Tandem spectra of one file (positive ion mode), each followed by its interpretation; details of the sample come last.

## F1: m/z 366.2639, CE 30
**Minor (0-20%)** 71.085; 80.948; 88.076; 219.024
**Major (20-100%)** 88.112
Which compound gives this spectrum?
Best ion formula, uncertain: C21H36NO4+. Confidence 0.74. Observed at 213 s.
Peak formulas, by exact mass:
- m/z 71.085 C5H11+
- m/z 88.112 C5H14N+

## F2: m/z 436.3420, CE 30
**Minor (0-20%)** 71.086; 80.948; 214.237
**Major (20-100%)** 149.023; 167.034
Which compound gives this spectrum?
Ion C26H46NO4+, likely [M+NH4]+ of C26H42O4; structure open. Likely class: Benzene and substituted derivatives. Confidence 0.93. Observed at 213 s.
Peak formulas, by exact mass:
- m/z 71.086 C5H11+
- m/z 149.023 C8H5O3+
- m/z 167.034 C8H7O4+
Structure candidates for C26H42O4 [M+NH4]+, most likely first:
- Dinonyl phthalate, CCCCCCCCCOC(=O)c1ccccc1C(=O)OCCCCCCCCC: 0.11
- Octyl decyl phthalate, CCCCCCCCCCOC(=O)c1ccccc1C(=O)OCCCCCCCC: 0.05
- 1-O-heptyl 2-O-undecyl benzene-1,2-dicarboxylate, CCCCCCCCCCCOC(=O)c1ccccc1C(=O)OCCCCCCC: 0.04
- bis(2-ethylheptyl) benzene-1,2-dicarboxylate, CCCCCC(CC)COC(=O)c1ccccc1C(=O)OCC(CC)CCCCC: 0.03
- other: 0.77

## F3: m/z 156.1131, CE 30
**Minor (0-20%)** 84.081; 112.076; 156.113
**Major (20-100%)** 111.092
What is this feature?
Ion C7H14N3O+, likely [M+H]+ of C7H13N3O; structure open. Likely class: Carboxylic acids and derivatives. Confidence 0.71. Observed at 213 s.
Peak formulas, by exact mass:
- m/z 84.081 C5H10N+ (C2H4N2O lost)
- m/z 111.092 C6H11N2+ (CH3NO lost)
- m/z 112.076 C6H10NO+ (CH4N2 lost)
- m/z 156.113 C7H14N3O+ precursor

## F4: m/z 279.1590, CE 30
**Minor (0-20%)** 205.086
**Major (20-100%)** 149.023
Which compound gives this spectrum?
Tentatively Dibutyl phthalate, CCCCOC(=O)c1ccccc1C(=O)OCCCC or a related isomer (C16H22O4, [M+H]+). Likely class: Benzene and substituted derivatives. Confidence 0.57. Observed at 214 s.
Peak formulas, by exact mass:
- m/z 149.023 C8H5O3+
Structure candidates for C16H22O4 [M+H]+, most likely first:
- Dibutyl phthalate, CCCCOC(=O)c1ccccc1C(=O)OCCCC: 0.44
- Diisobutyl phthalate, CC(C)COC(=O)c1ccccc1C(=O)OCC(C)C: 0.06
- Octyl hydrogen phthalate, CCCCCCCCOC(=O)c1ccccc1C(=O)O: 0.05
- other: 0.45

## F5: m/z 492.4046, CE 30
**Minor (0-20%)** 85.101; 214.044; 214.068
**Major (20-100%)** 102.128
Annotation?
Best ion formula, uncertain: C30H54NO4+. Confidence 0.50. Observed at 214 s.
Peak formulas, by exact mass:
- m/z 85.101 C6H13+
- m/z 102.128 C6H16N+

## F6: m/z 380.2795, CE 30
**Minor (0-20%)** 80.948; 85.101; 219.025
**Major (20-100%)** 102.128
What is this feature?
Best ion formula, uncertain: C22H38NO4+. Confidence 0.74. Observed at 214 s.
Peak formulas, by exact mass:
- m/z 85.101 C6H13+
- m/z 102.128 C6H16N+

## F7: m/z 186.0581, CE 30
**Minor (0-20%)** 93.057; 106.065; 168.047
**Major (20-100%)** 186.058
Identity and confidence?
Best ion formula, uncertain: C8H12NO2S+. This spectrum alone may not be enough to confirm it. Confidence 0.82. Observed at 216 s.
Peak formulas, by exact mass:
- m/z 93.057 C6H7N+•
- m/z 106.065 C7H8N+ (CH4O2S lost)
- m/z 168.047 C8H10NOS+ (H2O lost)
- m/z 186.058 C8H12NO2S+ precursor

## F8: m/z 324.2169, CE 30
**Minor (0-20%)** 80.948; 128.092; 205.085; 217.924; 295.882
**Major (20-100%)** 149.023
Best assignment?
Ion C18H30NO4+, likely [M+NH4]+ of C18H26O4; structure open. Likely class: Benzene and substituted derivatives. Confidence 0.98. Observed at 216 s.
Peak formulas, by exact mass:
- m/z 149.023 C8H5O3+
Structure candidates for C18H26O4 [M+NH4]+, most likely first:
- 1-O-butyl 2-O-hexyl benzene-1,2-dicarboxylate, CCCCCCOC(=O)c1ccccc1C(=O)OCCCC: 0.12
- other: 0.88

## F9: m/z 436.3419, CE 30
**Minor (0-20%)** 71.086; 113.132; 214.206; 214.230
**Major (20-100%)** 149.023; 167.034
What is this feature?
Ion C26H46NO4+, likely [M+NH4]+ of C26H42O4; structure open. Confidence 0.93. Observed at 216 s.
Peak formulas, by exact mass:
- m/z 71.086 C5H11+
- m/z 113.132 C8H17+
- m/z 149.023 C8H5O3+
- m/z 167.034 C8H7O4+
Structure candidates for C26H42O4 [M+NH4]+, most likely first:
- Dinonyl phthalate, CCCCCCCCCOC(=O)c1ccccc1C(=O)OCCCCCCCCC: 0.11
- Octyl decyl phthalate, CCCCCCCCCCOC(=O)c1ccccc1C(=O)OCCCCCCCC: 0.05
- 1-O-heptyl 2-O-undecyl benzene-1,2-dicarboxylate, CCCCCCCCCCCOC(=O)c1ccccc1C(=O)OCCCCCCC: 0.04
- bis(2-ethylheptyl) benzene-1,2-dicarboxylate, CCCCCC(CC)COC(=O)c1ccccc1C(=O)OCC(CC)CCCCC: 0.03
- other: 0.77

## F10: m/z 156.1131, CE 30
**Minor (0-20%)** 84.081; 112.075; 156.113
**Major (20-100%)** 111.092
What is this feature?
Ion C7H14N3O+, likely [M+H]+ of C7H13N3O; structure open. Likely class: Carboxylic acids and derivatives. Confidence 0.71. Observed at 216 s.
Peak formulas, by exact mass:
- m/z 84.081 C5H10N+ (C2H4N2O lost)
- m/z 111.092 C6H11N2+ (CH3NO lost)
- m/z 112.075 C6H10NO+ (CH4N2 lost)
- m/z 156.113 C7H14N3O+ precursor

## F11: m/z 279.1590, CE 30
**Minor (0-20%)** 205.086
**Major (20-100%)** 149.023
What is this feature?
Tentatively Dibutyl phthalate, CCCCOC(=O)c1ccccc1C(=O)OCCCC or a related isomer (C16H22O4, [M+H]+). Confidence 0.59. Observed at 216 s.
Peak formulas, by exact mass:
- m/z 149.023 C8H5O3+
Structure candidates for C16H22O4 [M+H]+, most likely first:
- Dibutyl phthalate, CCCCOC(=O)c1ccccc1C(=O)OCCCC: 0.44
- Diisobutyl phthalate, CC(C)COC(=O)c1ccccc1C(=O)OCC(C)C: 0.06
- Octyl hydrogen phthalate, CCCCCCCCOC(=O)c1ccccc1C(=O)O: 0.05
- other: 0.45

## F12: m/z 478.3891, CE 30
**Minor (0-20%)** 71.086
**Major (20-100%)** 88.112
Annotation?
Best ion formula, uncertain: C29H52NO4+. Confidence 0.81. Observed at 217 s.
Peak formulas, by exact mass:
- m/z 88.112 C5H14N+

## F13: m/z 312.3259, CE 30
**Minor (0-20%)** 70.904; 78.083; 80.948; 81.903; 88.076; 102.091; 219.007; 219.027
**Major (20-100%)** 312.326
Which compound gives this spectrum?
Ion formula C20H42NO+; adduct and structure open. A better scan would help confirm this. Observed at 218 s.

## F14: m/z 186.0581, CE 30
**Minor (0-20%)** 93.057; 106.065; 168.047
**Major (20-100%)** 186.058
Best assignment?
Best ion formula, uncertain: C8H12NO2S+. This spectrum alone may not be enough to confirm it. Confidence 0.77. Observed at 218 s.
Peak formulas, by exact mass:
- m/z 93.057 C6H7N+•
- m/z 106.065 C7H8N+ (CH4O2S lost)
- m/z 168.047 C8H10NOS+ (H2O lost)
- m/z 186.058 C8H12NO2S+ precursor

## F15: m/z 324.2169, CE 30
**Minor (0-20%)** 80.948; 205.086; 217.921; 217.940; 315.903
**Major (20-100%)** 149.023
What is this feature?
Ion C18H30NO4+, likely [M+NH4]+ of C18H26O4; structure open. Likely class: Benzene and substituted derivatives. Confidence 0.98. Observed at 218 s.
Peak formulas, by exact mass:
- m/z 149.023 C8H5O3+
Structure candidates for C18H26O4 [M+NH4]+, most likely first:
- 1-O-butyl 2-O-hexyl benzene-1,2-dicarboxylate, CCCCCCOC(=O)c1ccccc1C(=O)OCCCC: 0.12
- other: 0.88

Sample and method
Species: Homo sapiens
MS platform: Thermo Q Exactive HF hybrid Orbitrap
Study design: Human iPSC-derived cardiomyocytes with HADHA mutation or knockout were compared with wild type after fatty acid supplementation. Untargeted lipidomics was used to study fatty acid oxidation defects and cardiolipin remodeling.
Sample: treatment: fatty acid supplementation; mass range: lowmz; time: 6 days; material: iPSC-derived cardiomyocytes; method: reversed phase C18, positive mode; genotype: HADHA knockout
Dataset: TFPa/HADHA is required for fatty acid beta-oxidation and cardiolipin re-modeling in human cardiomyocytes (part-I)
